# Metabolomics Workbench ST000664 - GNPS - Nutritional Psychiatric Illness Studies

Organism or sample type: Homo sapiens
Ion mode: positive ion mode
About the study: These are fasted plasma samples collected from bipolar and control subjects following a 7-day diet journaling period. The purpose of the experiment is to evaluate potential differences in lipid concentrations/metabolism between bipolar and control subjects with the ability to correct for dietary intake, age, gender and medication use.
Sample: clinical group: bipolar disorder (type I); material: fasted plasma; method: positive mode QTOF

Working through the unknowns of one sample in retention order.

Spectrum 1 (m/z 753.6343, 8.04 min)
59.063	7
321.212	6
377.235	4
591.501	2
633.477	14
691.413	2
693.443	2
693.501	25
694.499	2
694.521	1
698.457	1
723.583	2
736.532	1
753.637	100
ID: Tentative composition C44H85N2O7+. This ion alone may not settle the call.

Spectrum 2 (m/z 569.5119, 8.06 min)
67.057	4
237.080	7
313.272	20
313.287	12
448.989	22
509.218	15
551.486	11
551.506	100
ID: Tentative composition C35H69O5+.
Peaks: 551.506: C35H67O4+ (H2O lost)

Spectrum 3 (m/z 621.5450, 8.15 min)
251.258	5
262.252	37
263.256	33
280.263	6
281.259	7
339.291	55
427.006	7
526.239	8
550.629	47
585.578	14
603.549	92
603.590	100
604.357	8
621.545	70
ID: Tentative composition C39H73O5+. Some main peaks are unassigned, so the spectrum may be mixed.

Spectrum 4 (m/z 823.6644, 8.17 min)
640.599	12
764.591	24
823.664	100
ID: Likely the lipid SM 41:1;O2 (C46H93N2O6P, [M+Na]+). Confidence 0.87.
Peaks: 823.664: C46H93N2NaO6P+ precursor; 764.591: C43H84NNaO6P+ (C3H9N lost)

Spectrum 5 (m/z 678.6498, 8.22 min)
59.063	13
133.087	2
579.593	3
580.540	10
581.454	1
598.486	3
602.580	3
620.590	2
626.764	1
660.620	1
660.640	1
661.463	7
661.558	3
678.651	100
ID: Likely inorganic or metal-containing ion. A better scan would help confirm this. Confidence 0.78.

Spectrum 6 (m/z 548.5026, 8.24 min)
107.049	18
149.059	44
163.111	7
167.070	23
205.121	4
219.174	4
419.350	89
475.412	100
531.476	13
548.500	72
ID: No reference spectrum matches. No formula scored well. Losses from the precursor: NH3 to 531.476. Low-mass fragments fit 107.049 C7H7O+.

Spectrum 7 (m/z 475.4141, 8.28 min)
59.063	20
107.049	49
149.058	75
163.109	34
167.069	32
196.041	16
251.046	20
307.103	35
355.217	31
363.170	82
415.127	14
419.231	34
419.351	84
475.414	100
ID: Composition C31H55O3+; not identified further. A better scan would help confirm this.

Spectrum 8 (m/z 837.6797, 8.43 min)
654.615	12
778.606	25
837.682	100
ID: Likely the lipid SM 42:1;O2 (C47H95N2O6P, [M+Na]+). Confidence 0.83.
Peaks: 837.682: C47H95N2NaO6P+ precursor; 778.606: C44H86NNaO6P+ (C3H9N lost); 654.615: C42H81NNaO2+

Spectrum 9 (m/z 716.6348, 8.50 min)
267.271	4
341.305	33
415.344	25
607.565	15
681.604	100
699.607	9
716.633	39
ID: Tentatively CCCCCCCCCCCCCCCCCC(=O)OCC(O)COCC(CO)OC(=O)CCCCCCCCCCCCCCCCC or a related isomer (C42H82O7, [M+NH4]+). Confidence 0.53.
Peaks: 716.633: C42H86NO7+ precursor; 681.604: C42H81O6+ (H2O + NH3 lost); 607.565: C39H75O4+; 415.344: C24H47O5+; 341.305: C21H41O3+
Structure candidates for C42H82O7 [M+NH4]+, most likely first: 0.12 CCCCCCCCCCCCCCCCCC(=O)OCC(O)COCC(O)COC(=O)CCCCCCCCCCCCCCCCC; 0.07 CCCCCCCCCCCCCCCCCC(=O)OCC(COCC(O)CO)OC(=O)CCCCCCCCCCCCCCCCC; 0.06 CCCCCCCCCCCCCCCCCC(=O)OC(CO)COCC(CO)OC(=O)CCCCCCCCCCCCCCCCC; 0.04 CCCCCCCCCCCCCCCCCC(=O)OCC(O)COCC(CO)OC(=O)CCCCCCCCCCCCCCCCC; 0.03 CCCCCCCCCCCCCCCCCC(=O)OCC(COC(=O)CCCCCCCCCCCCCCCCC)OCC(O)CO (in silico); 0.68 other

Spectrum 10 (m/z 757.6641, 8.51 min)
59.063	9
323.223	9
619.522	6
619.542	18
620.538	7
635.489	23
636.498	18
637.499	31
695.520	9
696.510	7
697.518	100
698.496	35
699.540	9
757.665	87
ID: Tentative composition C44H89N2O7+. This ion alone may not settle the call.

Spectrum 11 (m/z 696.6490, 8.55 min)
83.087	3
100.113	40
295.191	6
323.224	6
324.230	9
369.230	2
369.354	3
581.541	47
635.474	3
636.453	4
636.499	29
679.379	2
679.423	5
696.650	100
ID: Tentative composition C43H86NO5+. Confidence 0.64.
Peaks: 696.650: C43H86NO5+ precursor; 369.354: C27H45+; 324.230: C19H32O4+•; 295.191: C17H27O4+; 100.113: C6H14N+
Structure candidates for C43H85NO5 [M+H]+, most likely first: 0.12 CC(C)CCC(COC(=O)CCCCCCCC(CCCCCCCC(=O)OCC(CCC(C)C)C(C)C)OCCCCN(C)C)C(C)C; 0.04 CCCCCCCCCCCCCCCCCC(=O)OCC(COCCN(CC)CC)OC(=O)CCCCCCCCCCCCCCC (in silico); 0.84 other

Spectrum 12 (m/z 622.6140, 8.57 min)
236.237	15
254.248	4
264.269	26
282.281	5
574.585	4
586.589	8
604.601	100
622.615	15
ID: Tentatively the lipid Cer 40:1;O2 (C40H79NO3, [M+H]+). Confidence 0.56.
Peaks: 622.615: C40H80NO3+ precursor; 604.601: C40H78NO2+ (H2O lost); 282.281: C18H36NO+; 264.269: C18H34N+; 236.237: C16H30N+

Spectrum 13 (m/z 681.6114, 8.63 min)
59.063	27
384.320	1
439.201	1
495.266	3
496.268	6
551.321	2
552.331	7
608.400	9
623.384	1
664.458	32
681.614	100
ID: Tentative composition C41H81N2O5+. This ion alone may not settle the call.

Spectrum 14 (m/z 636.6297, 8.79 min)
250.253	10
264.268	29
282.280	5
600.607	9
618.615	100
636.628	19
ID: Composition C41H82NO3+; not identified further.

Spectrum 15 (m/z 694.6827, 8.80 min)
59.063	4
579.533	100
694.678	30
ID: Likely inorganic or metal-containing ion. Confidence 0.80.

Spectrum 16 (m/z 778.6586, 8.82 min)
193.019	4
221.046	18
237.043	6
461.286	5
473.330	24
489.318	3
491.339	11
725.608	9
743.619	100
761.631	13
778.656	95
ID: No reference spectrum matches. No formula scored well. Losses from the precursor: NH3 to 761.631, H2O + NH3 to 743.619.

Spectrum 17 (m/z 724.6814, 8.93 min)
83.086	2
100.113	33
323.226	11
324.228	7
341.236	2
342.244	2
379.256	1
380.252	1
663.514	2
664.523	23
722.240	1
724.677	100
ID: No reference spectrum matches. No formula scored well. Low-mass fragments fit 100.113 C6H14N+, 83.086 C6H11+.

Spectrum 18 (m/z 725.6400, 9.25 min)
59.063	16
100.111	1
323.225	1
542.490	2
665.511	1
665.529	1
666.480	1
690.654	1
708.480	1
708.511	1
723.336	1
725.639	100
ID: Tentative composition C43H85N2O6+. This ion alone may not settle the call.

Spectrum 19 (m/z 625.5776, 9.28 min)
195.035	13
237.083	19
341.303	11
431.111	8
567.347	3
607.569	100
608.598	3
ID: Tentative composition C39H77O5+. This ion alone may not settle the call. Confidence 0.67.
Peaks: 607.569: C39H75O4+ (H2O lost)

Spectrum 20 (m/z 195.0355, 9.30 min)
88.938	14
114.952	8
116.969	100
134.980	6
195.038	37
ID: Likely inorganic or metal-containing ion. Confidence 0.80.

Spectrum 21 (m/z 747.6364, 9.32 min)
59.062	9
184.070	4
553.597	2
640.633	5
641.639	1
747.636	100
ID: Tentative composition C42H88N2O6P+. A better scan would help confirm this.

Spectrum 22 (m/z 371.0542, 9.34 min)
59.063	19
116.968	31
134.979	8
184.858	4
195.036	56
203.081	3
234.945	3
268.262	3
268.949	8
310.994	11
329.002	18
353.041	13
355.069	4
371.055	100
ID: Likely metal adduct ion. A better scan would help confirm this. Confidence 0.76.

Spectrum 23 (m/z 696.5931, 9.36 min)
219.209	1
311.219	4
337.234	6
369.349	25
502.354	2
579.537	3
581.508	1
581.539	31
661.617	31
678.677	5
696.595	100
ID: Composition C45H78NO4+; not identified further. A better scan would help confirm this.

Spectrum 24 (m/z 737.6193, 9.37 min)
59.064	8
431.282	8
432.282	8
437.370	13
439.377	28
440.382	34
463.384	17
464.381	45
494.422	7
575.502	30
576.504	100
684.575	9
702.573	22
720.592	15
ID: Tentative composition C47H81N2O4+. This ion alone may not settle the call. Confidence 0.72.
Peaks: 720.592: C47H78NO4+ (NH3 lost); 684.575: C47H74NO2+ (2 H2O + NH3 lost); 576.504: C39H64N2O+•; 575.502: C37H67O4+; 494.422: C30H56NO4+; 463.384: C32H49NO+•; 439.377: C27H51O4+

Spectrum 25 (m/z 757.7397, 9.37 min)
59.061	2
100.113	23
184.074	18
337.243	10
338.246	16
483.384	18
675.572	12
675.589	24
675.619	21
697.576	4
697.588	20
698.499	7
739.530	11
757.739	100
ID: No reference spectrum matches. No formula scored well. Low-mass fragments fit 100.113 C6H14N+, 59.061 C2H7N2+.

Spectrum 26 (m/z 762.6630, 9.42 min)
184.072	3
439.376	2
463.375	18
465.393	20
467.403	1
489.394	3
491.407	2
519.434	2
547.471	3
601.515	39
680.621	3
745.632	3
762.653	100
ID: Composition C47H88NO6+; not identified further. A better scan would help confirm this.

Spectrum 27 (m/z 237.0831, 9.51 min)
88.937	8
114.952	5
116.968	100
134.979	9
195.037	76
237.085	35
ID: Reads as calcium adduct ion (CaC8H21O3S+). Confidence 0.93.

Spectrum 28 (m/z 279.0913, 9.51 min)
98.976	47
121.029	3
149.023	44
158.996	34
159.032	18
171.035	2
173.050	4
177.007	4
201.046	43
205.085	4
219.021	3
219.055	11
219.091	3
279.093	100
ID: Likely metal adduct ion. Confidence 0.56.

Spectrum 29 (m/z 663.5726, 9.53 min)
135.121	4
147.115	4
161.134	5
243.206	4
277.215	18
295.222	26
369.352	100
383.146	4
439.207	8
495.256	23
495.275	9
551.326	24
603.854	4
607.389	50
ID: Ion C45H75O3+, likely [M+H]+ of C45H74O3; structure open.
